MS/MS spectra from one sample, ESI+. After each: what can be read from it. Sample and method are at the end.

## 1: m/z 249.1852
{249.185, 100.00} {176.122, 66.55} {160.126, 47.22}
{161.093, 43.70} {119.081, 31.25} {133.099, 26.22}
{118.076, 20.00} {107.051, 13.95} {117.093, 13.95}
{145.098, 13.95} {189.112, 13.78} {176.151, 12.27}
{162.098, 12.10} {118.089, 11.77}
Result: The ion is C16H25O2+. This scan alone may not settle the call. Much of the strong signal is not assigned to this ion. It comes off at 7.8 min.

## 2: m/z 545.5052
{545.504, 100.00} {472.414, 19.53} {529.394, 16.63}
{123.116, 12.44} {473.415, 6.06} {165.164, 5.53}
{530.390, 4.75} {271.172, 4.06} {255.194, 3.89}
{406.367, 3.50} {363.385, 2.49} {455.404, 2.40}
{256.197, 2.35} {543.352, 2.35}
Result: Low-mass fragments fit 165.164 C12H21+, 123.116 C9H15+. No formula scored well. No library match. It comes off at 7.8 min.

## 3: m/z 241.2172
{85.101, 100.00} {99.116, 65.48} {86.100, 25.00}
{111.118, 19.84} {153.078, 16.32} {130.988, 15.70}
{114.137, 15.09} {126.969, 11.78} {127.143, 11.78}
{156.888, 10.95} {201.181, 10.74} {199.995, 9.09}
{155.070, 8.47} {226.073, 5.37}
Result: Ion formula probably C15H29O2+. This scan alone may not settle the call. It comes off at 7.8 min.
Assigned peaks: m/z 111.118 C8H15+; m/z 99.116 C7H15+; m/z 85.101 C6H13+

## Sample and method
Sample origin: Homo sapiens
Mass spectrometer: maXis
Preparation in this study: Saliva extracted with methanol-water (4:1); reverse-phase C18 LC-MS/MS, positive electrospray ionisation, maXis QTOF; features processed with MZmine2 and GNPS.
Extract: methanol-water (4:1)
Method: C18 reverse phase, ESI positive, maXis
Clinical group: severe dental caries
Material: saliva
Dentition stage: Mixed
Data set: Children Saliva
